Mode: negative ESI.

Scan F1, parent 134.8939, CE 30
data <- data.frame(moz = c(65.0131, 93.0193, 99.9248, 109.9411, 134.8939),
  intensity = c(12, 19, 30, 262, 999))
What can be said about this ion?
Reads as inorganic or metal-containing ion. Estimated probability 0.80. Eluted at 13.3 min.

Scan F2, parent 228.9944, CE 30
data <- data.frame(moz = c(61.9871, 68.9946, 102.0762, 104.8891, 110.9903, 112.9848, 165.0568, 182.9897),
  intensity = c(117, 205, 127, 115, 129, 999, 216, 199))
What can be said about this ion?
Tentative composition C4H3F6O4-. A better scan would help confirm this. Eluted at 13.3 min.

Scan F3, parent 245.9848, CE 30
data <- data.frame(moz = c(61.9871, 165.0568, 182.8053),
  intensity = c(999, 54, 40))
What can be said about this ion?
Reads as inorganic or metal-containing ion. Estimated probability 0.65. Eluted at 13.3 min.

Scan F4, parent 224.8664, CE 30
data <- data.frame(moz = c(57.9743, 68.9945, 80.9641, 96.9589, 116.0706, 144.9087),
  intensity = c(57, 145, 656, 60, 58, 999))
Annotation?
Reads as inorganic or metal-containing ion. Estimated probability 0.80. Eluted at 13.3 min.

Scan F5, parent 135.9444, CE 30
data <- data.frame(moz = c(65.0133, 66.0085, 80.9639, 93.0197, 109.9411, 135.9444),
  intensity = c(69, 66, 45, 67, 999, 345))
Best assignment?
Reads as inorganic or metal-containing ion. A better scan would help confirm this. Estimated probability 0.69. Eluted at 13.3 min.

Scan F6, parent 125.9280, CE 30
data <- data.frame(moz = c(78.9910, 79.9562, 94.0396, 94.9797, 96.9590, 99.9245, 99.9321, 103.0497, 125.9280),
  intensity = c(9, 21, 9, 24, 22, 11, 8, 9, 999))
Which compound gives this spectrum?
Reads as inorganic or metal-containing ion. Estimated probability 0.80. Eluted at 13.3 min.

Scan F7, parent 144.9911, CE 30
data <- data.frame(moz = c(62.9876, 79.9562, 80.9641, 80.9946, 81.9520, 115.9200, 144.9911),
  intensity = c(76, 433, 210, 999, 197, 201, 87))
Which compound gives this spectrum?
Reads as inorganic or metal-containing ion. Estimated probability 0.80. Eluted at 13.3 min.

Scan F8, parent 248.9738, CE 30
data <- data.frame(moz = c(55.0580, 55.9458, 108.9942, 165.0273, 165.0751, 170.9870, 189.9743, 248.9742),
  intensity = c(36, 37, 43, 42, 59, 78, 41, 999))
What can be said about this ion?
Reads as inorganic or metal-containing ion. A better scan would help confirm this. Estimated probability 0.78. Eluted at 13.3 min.

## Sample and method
Source: Homo sapiens
Acquired on: Thermo Q Exactive Orbitrap
Preparation in this study: Cells detached with trypsin, extracted in 80% methanol, sonicated 30 min at 4 C, kept at -20 C for 1 h; supernatant analysed by reversed-phase UHPLC (HSS T3) ESI-MS/MS on Q Exactive, positive and negative mode.
Method: negative mode, reversed phase
Time: 24 h
Treatment: normoxia (control)
Strain: 5637 bladder cancer cell line
Material: cultured cells
Data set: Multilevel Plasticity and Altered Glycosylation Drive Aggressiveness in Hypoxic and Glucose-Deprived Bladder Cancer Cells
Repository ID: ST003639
